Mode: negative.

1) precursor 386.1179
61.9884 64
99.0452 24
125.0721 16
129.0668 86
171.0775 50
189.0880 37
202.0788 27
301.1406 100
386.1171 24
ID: Small ions: 171.0775 C7H11N2O3-, 129.0668 C5H9N2O2-, 125.0721 C6H9N2O-, 99.0452 C5H7O2-. Formula: undetermined. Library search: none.

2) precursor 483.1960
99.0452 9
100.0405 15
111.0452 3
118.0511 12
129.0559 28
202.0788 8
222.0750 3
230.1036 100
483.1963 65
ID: Ranked ion formulas (unconfirmed): C26H31N2O5S- 0.80. If right, neutral C26H32N2O5S, [M-H]-. Under C26H31N2O5S-: fragments: 230.1036 C10H16NO5-, 129.0559 C6H9O3-, 118.0511 C4H8NO3-, 100.0405 C4H6NO2-, 99.0452 C5H7O2-. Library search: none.

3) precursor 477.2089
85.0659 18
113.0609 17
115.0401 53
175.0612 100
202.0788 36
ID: Small ions: 115.0401 C5H7O3-, 113.0609 C6H9O2-, 85.0659 C5H9O-. Formula: undetermined. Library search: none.

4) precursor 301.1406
129.0670 100 C5H9N2O2-
171.0775 76 C7H11N2O3-
ID: Tentative composition C13H21N2O6-. Estimated probability 0.83.

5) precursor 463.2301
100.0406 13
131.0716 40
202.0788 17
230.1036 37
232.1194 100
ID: Ranked ion formulas (unconfirmed): C20H35N2O10- 0.68. If right, neutral C20H36N2O10, [M-H]-. Under C20H35N2O10-: main product ions: 232.1194 C10H18NO5-, 230.1036 C10H16NO5-, 131.0716 C6H11O3-, 100.0406 C4H6NO2-. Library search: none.

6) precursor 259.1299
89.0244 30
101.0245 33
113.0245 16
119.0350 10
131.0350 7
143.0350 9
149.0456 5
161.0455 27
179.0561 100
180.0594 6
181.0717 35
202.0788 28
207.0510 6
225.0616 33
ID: The ion is C11H19N2O5-. This scan alone may not settle the call. Much of the strong signal is not assigned to this ion.

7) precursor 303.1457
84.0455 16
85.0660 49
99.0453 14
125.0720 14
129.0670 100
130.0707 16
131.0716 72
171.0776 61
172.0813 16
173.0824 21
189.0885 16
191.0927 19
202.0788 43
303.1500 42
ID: Small ions: 173.0824 C8H13O4-, 171.0776 C7H11N2O3-, 131.0716 C6H11O3-, 129.0670 C5H9N2O2-, 125.0720 C6H9N2O-, 99.0453 C5H7O2-, 85.0660 C5H9O-, 84.0455 C4H6NO-. Formula: undetermined. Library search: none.

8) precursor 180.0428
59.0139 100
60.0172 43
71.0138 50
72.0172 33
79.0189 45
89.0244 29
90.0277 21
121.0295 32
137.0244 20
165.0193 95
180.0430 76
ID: Small ions: 89.0244 C3H5O3-, 79.0189 C5H3O-, 71.0138 C3H3O2-, 59.0139 C2H3O2-. Often a marker: 89.0244 (lactate); isomers are possible. Ranked ion formulas (unconfirmed): C5H11NO4P- 0.39. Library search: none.

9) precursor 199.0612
155.0714 19 C8H11O3-
181.0506 8 C9H9O4-
199.0612 100 C9H11O5- (precursor)
ID: The ion is C9H11O5-. Estimated probability 1.00.

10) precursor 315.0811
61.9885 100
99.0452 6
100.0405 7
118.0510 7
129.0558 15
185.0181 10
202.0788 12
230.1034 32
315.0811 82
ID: Small ions: 129.0558 C6H9O3-, 118.0510 C4H8NO3-, 100.0405 C4H6NO2-, 99.0452 C5H7O2-. Formula: undetermined. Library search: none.

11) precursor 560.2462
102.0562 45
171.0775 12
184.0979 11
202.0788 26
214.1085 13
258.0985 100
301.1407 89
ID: Ranked ion formulas (unconfirmed): C24H38N3O12- 0.87. If right, neutral C24H39N3O12, [M-H]-. Under C24H38N3O12-: fragments: 301.1407 C13H21N2O6-, 258.0985 C11H16NO6-, 214.1085 C10H16NO4-, 184.0979 C9H14NO3-, 171.0775 C7H11N2O3-, 102.0562 C4H8NO2-. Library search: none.

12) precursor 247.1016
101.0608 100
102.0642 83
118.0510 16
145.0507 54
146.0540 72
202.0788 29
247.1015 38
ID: The ion is C10H16NO6-. The selected precursor is its M+1 isotope peak.

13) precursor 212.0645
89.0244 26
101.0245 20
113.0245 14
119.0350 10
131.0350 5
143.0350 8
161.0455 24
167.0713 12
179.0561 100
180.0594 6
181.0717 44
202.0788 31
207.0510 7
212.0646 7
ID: The ion is C10H11O5-. The selected precursor is its M+1 isotope peak.

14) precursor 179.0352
44.9983 4 CHO2-
59.0139 88 C2H3O2-
71.0139 65 C3H3O2-
85.0295 3
87.0087 2
89.0244 100
95.0140 2
101.0244 16
113.0244 13 C5H5O3-
119.0352 11
164.0116 4
179.0351 22 C9H7O4- (precursor)
ID: The ion is C9H7O4-. Estimated probability 1.00.

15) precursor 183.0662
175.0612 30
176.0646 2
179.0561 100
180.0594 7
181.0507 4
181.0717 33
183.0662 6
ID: Tentative composition C9H11O4-. Much of the strong signal is not assigned to this ion.

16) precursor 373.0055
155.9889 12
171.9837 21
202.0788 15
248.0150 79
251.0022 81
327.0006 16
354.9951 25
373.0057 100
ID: Precursor loses H2O to 354.9951, CH2O2 to 327.0006. Ranked ion formulas (unconfirmed): C17H10ClN2O4S- 0.78. Under C17H10ClN2O4S-: main product ions: 354.9951 C17H8ClN2O3S-, 327.0006 C16H8ClN2O2S-. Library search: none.

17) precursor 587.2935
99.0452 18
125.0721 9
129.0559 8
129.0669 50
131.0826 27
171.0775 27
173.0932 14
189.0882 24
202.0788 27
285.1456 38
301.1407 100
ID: Ranked ion formulas (unconfirmed): C23H44FN4O12- 0.57; C26H43N4O11- 0.41. Under C23H44FN4O12-: assigned ions: 285.1456 C13H21N2O5-, 189.0882 C7H13N2O4-, 173.0932 C7H13N2O3-, 171.0775 C7H11N2O3-, 131.0826 C5H11N2O2-, 129.0669 C5H9N2O2-, 129.0559 C6H9O3-, 125.0721 C6H9N2O-, 99.0452 C5H7O2-. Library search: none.

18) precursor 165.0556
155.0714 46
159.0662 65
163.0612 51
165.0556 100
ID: The ion is C9H9O3-. Much of the strong signal is not assigned to this ion.

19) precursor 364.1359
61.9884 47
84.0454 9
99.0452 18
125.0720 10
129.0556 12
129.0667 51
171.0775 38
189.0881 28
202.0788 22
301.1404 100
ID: Ranked ion formulas (unconfirmed): C13H22N3O9- 0.88. Under C13H22N3O9-: assigned ions: 189.0881 C7H13N2O4-, 171.0775 C7H11N2O3-, 129.0667 C5H9N2O2-, 129.0556 C6H9O3-, 125.0720 C6H9N2O-, 99.0452 C5H7O2-, 84.0454 C4H6NO-. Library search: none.

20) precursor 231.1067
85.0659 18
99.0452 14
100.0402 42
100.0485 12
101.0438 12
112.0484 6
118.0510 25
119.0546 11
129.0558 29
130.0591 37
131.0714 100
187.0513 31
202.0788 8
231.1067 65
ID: Likely formula C10H17NO5 ([M-H]-, ion C10H16NO5-). The selected precursor is its M+1 isotope peak. Estimated probability 0.89.

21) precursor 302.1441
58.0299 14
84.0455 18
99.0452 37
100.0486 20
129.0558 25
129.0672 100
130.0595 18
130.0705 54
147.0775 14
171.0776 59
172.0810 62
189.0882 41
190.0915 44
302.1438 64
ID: Tentative composition C13H21N2O6-. The selected precursor is its M+1 isotope peak. Estimated probability 0.81.

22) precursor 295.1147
61.9885 100
131.0714 11 C6H11O3-
202.0788 17
232.1192 28
ID: Tentative composition C10H19N2O8-. Estimated probability 0.57.

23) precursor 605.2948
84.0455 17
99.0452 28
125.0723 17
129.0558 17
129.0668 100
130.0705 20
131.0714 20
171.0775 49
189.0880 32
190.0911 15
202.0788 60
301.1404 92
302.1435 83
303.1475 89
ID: Tentative composition C26H43N4O12-. The selected precursor is its M+2 isotope peak. Estimated probability 0.73.

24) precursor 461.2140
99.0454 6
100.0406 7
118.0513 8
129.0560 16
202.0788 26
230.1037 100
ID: The ion at 230.1037 would be the monomer if this is a proton-bound dimer. Ranked ion formulas (unconfirmed): C20H33N2O10- 0.77. If right, neutral C20H34N2O10, [M-H]-. Under C20H33N2O10-: main product ions: 230.1037 C10H16NO5-, 129.0560 C6H9O3-, 118.0513 C4H8NO3-, 100.0406 C4H6NO2-, 99.0454 C5H7O2-. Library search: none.

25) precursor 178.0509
44.9983 6 CHO2-
59.0140 73 C2H3O2- acetate or sugar cross-ring ion
71.0140 54 C3H3O2-
89.0245 85 C3H5O3-
101.0246 15 C4H5O3-
113.0246 12 C5H5O3-
116.0507 6 C8H6N-
119.0352 10
134.0614 100 C8H8NO-
178.0512 90 C9H8NO3- (precursor)
ID: Likely Hippuric acid, O=C(O)CNC(=O)c1ccccc1 (C9H9NO3, [M-H]-). Estimated probability 0.72.
Chance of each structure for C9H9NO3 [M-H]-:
- Hippuric acid, O=C(O)CNC(=O)c1ccccc1, p=0.72
- none of these, p=0.28

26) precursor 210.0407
80.0506 15 C5H6N-
83.0139 14 C4H3O2-
123.0453 24 C7H7O2-
124.0406 40 C6H6NO2-
151.0403 20 C8H7O3-
152.0481 66 C8H8O3-•
165.0195 52 C8H5O4-
166.0510 16 C8H8NO3-
167.0715 97
179.0351 24
180.0430 100
202.0788 17
ID: Likely formula C9H9NO5 ([M-H]-, ion C9H8NO5-). Estimated probability 0.78.

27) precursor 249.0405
93.0347 45 C6H5O-
165.0195 100 C8H5O4-
ID: Likely formula C12H10O6 ([M-H]-, ion C12H9O6-). Estimated probability 0.93.

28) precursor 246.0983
101.0609 63 C5H9O2-
145.0508 100 C6H9O4-
246.0990 96 C10H16NO6- (precursor)
ID: Likely formula C10H17NO6 ([M-H]-, ion C10H16NO6-). Class: Carboxylic acids and derivatives. Estimated probability 0.99.
Chance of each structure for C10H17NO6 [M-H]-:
- NC(CCOC(=O)CCCCC(=O)O)C(=O)O (in silico), p=0.16
- none of these, p=0.84

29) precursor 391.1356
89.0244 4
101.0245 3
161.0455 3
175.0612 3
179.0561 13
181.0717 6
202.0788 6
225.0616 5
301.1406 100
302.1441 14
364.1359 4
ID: Ranked ion formulas (unconfirmed): C15H23N2O10- 0.50. Under C15H23N2O10-: assigned ions: 301.1406 C13H21N2O6-, 225.0616 C7H13O8-, 181.0717 C6H13O6-, 179.0561 C6H11O6-. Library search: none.
